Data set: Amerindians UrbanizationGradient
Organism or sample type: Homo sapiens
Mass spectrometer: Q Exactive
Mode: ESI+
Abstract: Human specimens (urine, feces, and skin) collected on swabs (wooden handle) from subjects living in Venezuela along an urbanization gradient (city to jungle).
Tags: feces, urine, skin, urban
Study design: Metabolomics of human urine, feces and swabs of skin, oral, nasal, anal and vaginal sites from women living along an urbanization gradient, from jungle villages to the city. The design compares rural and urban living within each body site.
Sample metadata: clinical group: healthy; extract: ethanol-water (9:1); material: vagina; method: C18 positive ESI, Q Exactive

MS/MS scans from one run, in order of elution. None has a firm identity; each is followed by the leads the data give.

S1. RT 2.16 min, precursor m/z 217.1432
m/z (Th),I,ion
55.0548,0.52,C4H7+
56.9653,0.17,
57.0340,0.26,C3H5O+
67.0546,0.20,C5H7+
69.0702,0.17,C5H9+
79.0544,0.36,C6H7+
81.0701,0.24,C6H9+
83.0856,0.32,C6H11+
92.0495,0.12,
93.0575,0.35,
95.0492,0.17,C6H7O+
97.1013,1.00,C7H13+
99.0443,0.13,C5H7O2+
107.0604,0.18,
107.0855,0.43,C8H11+
108.0444,0.39,
125.0961,0.67,
141.0546,0.28,
150.0280,0.81,
153.0912,0.23,C9H13O2+ (loss of C2H8O2)
156.0115,0.82,
165.0912,0.12,C10H13O2+ (loss of CH8O2)
171.9855,0.26,
182.0088,0.53,
183.1017,0.46,C10H15O3+ (loss of CH6O)
189.9958,0.76,
208.0065,0.22,
217.1436,0.86,C11H21O4+ (precursor)
Annotation: A weak lead: MG 8:1, C11H20O4, [M+H]+. Estimated probability 0.54.

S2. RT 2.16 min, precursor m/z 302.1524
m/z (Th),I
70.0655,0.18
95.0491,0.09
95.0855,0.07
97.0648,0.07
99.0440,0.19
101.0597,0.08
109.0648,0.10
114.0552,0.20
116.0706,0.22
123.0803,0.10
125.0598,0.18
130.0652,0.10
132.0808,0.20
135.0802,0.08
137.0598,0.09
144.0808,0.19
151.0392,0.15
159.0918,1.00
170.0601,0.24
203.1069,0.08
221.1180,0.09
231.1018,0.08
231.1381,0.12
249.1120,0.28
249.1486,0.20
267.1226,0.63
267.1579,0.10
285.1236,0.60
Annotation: Fragments with one fitting formula: 144.0808 C10H10N+, 132.0808 C9H10N+, 130.0652 C9H8N+, 116.0706 C5H10NO2+, 114.0552 C5H8NO2+, 95.0855 C7H11+, 70.0655 C4H8N+. Possible markers: 70.0655 (proline immonium).

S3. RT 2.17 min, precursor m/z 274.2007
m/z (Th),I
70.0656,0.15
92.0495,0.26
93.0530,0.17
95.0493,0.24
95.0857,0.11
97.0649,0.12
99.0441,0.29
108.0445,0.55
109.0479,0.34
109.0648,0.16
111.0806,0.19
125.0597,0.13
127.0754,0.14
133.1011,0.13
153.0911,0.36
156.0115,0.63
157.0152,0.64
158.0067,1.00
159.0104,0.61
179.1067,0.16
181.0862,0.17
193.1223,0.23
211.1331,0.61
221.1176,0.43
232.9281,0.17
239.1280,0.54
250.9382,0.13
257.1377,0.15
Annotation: Tentative composition C14H28NO4+. This scan alone may not settle the call. Much of the strong signal is not assigned to this ion.
